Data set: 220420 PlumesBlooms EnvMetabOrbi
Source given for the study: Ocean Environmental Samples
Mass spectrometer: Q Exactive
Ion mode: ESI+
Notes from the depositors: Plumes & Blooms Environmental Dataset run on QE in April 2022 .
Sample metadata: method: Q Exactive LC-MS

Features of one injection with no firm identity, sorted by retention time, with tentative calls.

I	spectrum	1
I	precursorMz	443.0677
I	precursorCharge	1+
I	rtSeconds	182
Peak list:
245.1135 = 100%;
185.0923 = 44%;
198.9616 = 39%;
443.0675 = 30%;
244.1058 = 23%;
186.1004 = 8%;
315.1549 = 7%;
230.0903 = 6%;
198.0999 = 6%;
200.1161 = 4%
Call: Tentative formulas, best first: C18H20ClN2O7S+ 0.14. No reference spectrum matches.

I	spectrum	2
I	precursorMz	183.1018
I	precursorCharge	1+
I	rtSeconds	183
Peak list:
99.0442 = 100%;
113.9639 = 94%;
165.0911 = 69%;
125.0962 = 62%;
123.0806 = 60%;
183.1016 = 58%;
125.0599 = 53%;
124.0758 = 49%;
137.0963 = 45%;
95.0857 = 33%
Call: C10H15O3+; most likely C10H14O3 as [M+H]+. No structure assigned. Confidence 0.81.
Fragment ions: 95.0857 C7H11+; 99.0442 C5H7O2+; 123.0806 C8H11O+; 125.0599 C7H9O2+; 125.0962 C8H13O+; 137.0963 C9H13O+; 165.0911 C10H13O2+; 183.1016 C10H15O3+ precursor

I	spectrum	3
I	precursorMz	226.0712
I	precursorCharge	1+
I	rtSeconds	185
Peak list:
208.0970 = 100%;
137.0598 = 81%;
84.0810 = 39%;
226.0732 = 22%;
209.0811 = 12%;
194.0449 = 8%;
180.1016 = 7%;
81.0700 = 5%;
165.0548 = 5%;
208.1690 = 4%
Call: Best ion formula, uncertain: C10H12NO5+. This spectrum alone may not be enough to confirm it.

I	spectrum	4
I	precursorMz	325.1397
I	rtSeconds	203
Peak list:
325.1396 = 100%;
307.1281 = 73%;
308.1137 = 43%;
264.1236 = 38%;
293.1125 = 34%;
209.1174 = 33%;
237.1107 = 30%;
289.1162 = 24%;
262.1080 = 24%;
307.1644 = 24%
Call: The ion is C15H21N2O6+. This scan alone may not settle the call. Confidence 0.96.
Fragment ions: 209.1174 C12H17O3+; 262.1080 C14H16NO4+; 264.1236 C14H18NO4+; 293.1125 C14H17N2O5+; 308.1137 C15H18NO6+; 325.1396 C15H21N2O6+ precursor

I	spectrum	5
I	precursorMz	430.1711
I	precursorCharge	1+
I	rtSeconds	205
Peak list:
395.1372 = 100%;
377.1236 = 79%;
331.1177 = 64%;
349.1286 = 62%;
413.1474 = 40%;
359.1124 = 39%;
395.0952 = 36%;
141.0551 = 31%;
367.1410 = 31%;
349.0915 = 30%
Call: C19H28NO10+; most likely C19H24O10 as [M+NH4]+. No structure assigned. Confidence 0.94.
Fragment ions: 141.0551 C7H9O3+; 331.1177 C18H19O6+; 349.0915 C17H17O8+; 349.1286 C18H21O7+; 359.1124 C19H19O7+; 377.1236 C19H21O8+

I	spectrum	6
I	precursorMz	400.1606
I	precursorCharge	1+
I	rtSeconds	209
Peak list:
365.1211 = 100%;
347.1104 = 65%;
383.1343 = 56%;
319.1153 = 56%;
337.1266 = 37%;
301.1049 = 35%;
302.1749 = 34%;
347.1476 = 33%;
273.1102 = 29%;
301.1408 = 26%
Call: Best ion formula, uncertain: C18H26NO9+. This scan alone may not settle the call.

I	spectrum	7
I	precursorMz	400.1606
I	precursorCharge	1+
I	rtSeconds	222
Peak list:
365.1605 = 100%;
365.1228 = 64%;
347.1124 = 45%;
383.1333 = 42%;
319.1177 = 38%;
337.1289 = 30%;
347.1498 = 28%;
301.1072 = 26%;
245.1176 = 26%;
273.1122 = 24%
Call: C18H26NO9+; most likely C18H22O9 as [M+NH4]+. No structure assigned. Confidence 0.97.
Fragment ions: 245.1176 C15H17O3+; 273.1122 C16H17O4+; 301.1072 C17H17O5+; 319.1177 C17H19O6+; 337.1289 C17H21O7+; 347.1124 C18H19O7+; 365.1228 C18H21O8+; 383.1333 C18H23O9+

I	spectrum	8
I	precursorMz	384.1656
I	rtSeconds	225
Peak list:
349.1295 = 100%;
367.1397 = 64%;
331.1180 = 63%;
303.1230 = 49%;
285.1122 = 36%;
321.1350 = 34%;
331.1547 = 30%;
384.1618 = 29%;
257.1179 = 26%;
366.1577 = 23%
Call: C18H26NO8+; most likely C18H22O8 as [M+NH4]+. No structure assigned. Confidence 0.99.
Fragment ions: 257.1179 C16H17O3+; 285.1122 C17H17O4+; 303.1230 C17H19O5+; 331.1180 C18H19O6+; 367.1397 C18H23O8+; 384.1618 C18H26NO8+ precursor
